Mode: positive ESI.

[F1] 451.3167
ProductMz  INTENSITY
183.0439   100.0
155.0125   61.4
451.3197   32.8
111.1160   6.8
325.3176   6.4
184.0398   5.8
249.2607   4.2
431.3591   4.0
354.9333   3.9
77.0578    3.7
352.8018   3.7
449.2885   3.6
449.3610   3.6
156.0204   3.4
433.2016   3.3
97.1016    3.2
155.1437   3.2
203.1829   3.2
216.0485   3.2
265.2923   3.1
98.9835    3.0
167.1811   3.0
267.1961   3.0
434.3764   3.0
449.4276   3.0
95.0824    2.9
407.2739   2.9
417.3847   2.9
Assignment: Tentative composition C23H48O6P+. A better scan would help confirm this. Retention 11.1 min.

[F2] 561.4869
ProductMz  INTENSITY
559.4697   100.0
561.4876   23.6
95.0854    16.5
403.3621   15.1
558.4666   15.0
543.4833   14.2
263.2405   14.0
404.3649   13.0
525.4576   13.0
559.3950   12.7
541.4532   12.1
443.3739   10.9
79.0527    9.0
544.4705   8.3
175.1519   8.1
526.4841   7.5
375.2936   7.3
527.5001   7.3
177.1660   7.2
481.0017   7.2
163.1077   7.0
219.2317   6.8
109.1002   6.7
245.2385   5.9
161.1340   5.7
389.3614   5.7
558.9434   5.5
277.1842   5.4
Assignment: Ion formula C36H65O4+; adduct and structure open. A better scan would help confirm this. Retention 12.5 min.

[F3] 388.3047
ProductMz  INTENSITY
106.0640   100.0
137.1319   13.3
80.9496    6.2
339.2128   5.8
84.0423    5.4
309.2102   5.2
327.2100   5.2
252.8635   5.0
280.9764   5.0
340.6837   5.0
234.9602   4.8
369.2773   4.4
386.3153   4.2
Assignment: Ranked ion formulas (unconfirmed): C21H42NO5+ 0.17; C28H38N+ 0.13. Retention 12.7 min.

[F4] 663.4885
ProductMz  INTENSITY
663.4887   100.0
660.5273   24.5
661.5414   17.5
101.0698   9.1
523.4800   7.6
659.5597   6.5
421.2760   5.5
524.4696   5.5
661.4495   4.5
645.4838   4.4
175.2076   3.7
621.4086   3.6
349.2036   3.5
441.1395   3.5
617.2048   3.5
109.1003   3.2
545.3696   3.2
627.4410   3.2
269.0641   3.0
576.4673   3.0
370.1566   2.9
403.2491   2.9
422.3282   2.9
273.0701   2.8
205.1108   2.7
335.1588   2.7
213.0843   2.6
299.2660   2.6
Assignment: Ion formula C36H68N2NaO7+; adduct and structure open. Another ion of the same compound would help confirm this. Retention 12.9 min.

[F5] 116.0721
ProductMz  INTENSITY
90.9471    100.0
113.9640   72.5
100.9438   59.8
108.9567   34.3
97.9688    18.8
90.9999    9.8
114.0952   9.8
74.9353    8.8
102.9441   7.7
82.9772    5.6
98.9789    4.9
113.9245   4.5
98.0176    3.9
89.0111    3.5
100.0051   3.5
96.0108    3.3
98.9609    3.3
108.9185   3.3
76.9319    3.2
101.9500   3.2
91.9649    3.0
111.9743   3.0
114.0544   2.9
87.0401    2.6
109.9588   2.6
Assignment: Tentative composition C5H10NO2+. A better scan would help confirm this. Some main peaks are unassigned, so the spectrum may be mixed. Retention 15.0 min.

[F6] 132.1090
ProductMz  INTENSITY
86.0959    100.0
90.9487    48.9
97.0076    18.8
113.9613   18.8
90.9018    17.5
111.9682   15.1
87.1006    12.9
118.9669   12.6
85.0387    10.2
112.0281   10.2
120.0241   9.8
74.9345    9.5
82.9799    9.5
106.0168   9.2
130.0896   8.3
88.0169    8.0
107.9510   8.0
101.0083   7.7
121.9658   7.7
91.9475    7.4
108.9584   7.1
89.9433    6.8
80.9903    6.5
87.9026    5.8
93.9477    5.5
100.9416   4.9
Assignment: No annotation. Retention 15.0 min.

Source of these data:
Source: Mus musculus
Acquired on: maXis
Preparation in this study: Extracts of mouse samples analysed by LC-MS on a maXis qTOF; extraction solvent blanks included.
Model: MUP-uPA
Dataset: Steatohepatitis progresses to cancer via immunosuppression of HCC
